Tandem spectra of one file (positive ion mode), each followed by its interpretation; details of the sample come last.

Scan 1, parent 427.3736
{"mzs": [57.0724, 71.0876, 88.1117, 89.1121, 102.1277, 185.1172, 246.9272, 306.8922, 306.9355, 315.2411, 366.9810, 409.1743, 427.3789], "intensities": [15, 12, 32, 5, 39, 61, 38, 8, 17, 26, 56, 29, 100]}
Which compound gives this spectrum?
Low-mass fragments fit 102.1277 C6H16N+, 88.1117 C5H14N+. No formula scored well. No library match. RT 576 s.

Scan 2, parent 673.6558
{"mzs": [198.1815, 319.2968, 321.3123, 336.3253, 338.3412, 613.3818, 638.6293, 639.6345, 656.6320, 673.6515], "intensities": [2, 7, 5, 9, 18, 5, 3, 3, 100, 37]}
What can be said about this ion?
Neutral losses: NH3 to 656.6320. Formula candidates: C42H86N2NaO2+ 0.09; C39H85N4O4+ 0.08. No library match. RT 577 s.

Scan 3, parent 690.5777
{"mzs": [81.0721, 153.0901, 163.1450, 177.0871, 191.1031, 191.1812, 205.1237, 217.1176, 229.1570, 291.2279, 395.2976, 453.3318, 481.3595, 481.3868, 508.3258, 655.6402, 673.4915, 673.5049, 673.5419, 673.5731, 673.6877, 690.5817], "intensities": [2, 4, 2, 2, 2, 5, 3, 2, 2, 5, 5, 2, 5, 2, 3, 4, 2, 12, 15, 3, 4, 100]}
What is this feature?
No formula scored well. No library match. RT 577 s.

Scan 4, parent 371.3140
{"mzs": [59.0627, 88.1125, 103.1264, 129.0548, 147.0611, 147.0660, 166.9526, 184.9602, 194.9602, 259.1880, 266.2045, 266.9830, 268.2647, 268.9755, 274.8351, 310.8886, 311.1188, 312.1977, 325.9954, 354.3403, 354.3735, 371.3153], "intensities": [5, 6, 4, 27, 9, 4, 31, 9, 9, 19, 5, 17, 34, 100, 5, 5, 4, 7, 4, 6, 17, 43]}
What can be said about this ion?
Ion formula C22H43O4+; adduct and structure open. A better scan would help confirm this. RT 581 s.

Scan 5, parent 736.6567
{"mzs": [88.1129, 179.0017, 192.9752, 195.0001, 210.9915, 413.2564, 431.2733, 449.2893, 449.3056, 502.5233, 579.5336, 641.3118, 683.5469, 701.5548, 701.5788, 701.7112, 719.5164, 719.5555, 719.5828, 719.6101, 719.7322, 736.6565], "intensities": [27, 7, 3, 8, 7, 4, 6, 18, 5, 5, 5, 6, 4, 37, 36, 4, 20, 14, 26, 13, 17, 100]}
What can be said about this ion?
Low-mass fragments fit 88.1129 C5H14N+. No formula scored well. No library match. RT 589 s.

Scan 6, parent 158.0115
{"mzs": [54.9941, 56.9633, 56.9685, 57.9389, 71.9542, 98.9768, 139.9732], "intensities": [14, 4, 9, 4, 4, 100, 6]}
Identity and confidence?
Likely inorganic or metal-containing ion. RT 591 s.

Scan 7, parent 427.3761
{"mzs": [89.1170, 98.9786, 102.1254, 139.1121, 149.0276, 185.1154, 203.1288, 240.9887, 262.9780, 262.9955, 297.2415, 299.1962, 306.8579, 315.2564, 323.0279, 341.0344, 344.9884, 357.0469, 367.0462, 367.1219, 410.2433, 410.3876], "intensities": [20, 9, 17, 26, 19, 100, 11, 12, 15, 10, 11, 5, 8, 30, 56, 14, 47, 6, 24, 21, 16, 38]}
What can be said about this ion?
Best ion formula, uncertain: C26H51O4+. RT 641 s.

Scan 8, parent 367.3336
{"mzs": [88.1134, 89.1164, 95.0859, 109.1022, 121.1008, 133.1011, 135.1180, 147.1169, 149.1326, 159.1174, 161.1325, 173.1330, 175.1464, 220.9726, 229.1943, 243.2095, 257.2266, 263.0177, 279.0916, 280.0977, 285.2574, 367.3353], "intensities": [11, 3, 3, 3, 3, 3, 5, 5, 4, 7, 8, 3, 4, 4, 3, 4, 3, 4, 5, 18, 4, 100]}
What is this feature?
Low-mass fragments fit 161.1325 C12H17+, 159.1174 C12H15+, 149.1326 C11H17+, 147.1169 C11H15+, 133.1011 C10H13+, 121.1008 C9H13+, 109.1022 C8H13+, 95.0859 C7H11+. No formula scored well. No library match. RT 661 s.

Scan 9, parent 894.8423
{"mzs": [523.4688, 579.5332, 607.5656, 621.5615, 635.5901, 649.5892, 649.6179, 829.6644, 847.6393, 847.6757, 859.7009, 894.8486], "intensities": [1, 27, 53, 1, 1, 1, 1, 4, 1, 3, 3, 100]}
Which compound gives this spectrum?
C56H112NO6+; most likely C56H108O6 as [M+NH4]+. No structure assigned. A better scan would help confirm this. RT 673 s.
Assigned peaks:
  579.5332 C37H71O4+
  607.5656 C39H75O4+
  894.8486 C56H112NO6+ precursor

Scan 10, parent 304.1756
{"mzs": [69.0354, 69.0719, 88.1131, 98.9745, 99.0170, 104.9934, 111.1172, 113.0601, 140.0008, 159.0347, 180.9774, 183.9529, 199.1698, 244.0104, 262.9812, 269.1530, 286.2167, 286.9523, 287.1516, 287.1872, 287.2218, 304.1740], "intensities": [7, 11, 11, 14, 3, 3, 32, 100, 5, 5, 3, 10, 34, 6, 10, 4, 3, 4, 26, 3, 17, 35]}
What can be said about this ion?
[M+NH4]+ of C14H22O6; a weak lead is C=C(C)C(=O)OCCOCCOCCOC(=O)C(=C)C or something close to it. RT 778 s.
Candidates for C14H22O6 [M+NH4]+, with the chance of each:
  C=C(C)C(=O)OCCOCCOCCOC(=O)C(=C)C (38%)
  none of these (62%)
Assigned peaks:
  111.1172 C8H15+
  113.0601 C6H9O2+
  199.1698 C12H23O2+
  304.1740 C14H26NO6+ precursor

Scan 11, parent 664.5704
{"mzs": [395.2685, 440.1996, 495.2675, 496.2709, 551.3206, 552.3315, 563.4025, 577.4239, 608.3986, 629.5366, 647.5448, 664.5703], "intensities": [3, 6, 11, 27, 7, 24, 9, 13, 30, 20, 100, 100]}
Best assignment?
Neutral losses: NH3 to 647.5448, H2O + NH3 to 629.5366. No formula scored well. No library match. RT 781 s.

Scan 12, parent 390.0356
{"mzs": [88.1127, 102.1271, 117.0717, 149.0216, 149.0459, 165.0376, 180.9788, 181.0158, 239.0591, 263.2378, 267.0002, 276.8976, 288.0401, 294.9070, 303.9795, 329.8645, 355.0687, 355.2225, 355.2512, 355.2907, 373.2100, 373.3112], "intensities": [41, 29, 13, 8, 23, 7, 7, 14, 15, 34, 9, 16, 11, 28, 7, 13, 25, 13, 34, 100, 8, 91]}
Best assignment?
Low-mass fragments fit 102.1271 C6H16N+, 88.1127 C5H14N+. No formula scored well. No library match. RT 870 s.

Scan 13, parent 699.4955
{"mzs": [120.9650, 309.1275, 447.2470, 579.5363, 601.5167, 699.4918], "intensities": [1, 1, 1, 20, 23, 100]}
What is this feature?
C37H73NaO8P+; most likely C37H73O8P as [M+Na]+. No structure assigned. Likely class: Glycerophospholipids. A better scan would help confirm this. RT 902 s.
Assigned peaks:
  601.5167 C37H70NaO4+ (loss of H3PO4)
  699.4918 C37H73NaO8P+ precursor

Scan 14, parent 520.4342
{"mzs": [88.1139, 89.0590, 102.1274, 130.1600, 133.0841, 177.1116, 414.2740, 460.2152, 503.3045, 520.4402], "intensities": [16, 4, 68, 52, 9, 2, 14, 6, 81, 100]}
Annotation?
Low-mass fragments fit 130.1600 C8H20N+, 102.1274 C6H16N+. No formula scored well. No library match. RT 929 s.

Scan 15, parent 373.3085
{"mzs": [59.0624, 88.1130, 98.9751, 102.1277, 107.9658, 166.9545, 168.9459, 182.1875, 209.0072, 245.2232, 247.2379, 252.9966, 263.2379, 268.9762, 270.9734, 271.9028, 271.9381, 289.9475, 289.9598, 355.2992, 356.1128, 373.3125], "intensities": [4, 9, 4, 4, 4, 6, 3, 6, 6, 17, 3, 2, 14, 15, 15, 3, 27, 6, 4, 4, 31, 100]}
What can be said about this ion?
Neutral losses: H2O to 355.2992. Low-mass fragments fit 102.1277 C6H16N+, 88.1130 C5H14N+. No formula scored well. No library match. RT 992 s.

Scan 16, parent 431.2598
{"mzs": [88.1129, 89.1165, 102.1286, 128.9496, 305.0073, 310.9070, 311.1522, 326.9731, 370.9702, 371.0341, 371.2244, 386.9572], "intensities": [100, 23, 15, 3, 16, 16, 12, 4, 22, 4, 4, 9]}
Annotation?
Low-mass fragments fit 102.1286 C6H16N+, 88.1129 C5H14N+. No formula scored well. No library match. RT 1049 s.

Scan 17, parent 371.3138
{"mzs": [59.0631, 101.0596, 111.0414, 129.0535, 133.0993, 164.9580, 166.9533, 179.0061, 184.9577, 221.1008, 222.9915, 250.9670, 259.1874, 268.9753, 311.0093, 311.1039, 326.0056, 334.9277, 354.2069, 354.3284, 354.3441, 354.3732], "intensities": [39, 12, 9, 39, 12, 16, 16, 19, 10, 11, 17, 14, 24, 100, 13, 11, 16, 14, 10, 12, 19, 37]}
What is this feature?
Best ion formula, uncertain: C22H43O4+. A better scan would help confirm this. RT 1089 s.

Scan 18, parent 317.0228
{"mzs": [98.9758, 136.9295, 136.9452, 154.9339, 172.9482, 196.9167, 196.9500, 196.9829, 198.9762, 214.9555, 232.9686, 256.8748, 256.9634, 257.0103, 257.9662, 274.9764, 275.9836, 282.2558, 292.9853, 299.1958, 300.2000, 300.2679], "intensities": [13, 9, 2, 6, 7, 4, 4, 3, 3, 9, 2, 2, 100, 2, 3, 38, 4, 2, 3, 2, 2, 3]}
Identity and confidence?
Likely inorganic or metal-containing ion. RT 1122 s.

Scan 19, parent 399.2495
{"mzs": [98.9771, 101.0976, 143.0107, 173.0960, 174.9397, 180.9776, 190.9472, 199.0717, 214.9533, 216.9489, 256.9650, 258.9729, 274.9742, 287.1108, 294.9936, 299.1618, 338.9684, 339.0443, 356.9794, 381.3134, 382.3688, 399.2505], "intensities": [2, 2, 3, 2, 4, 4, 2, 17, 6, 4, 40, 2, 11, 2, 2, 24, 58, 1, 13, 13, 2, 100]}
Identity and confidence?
Best ion formula, uncertain: C18H40O7P+. RT 1127 s.

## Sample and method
Run details: material: lipid standards; run type: standard; method: reversed phase LC-QTOF
Dataset: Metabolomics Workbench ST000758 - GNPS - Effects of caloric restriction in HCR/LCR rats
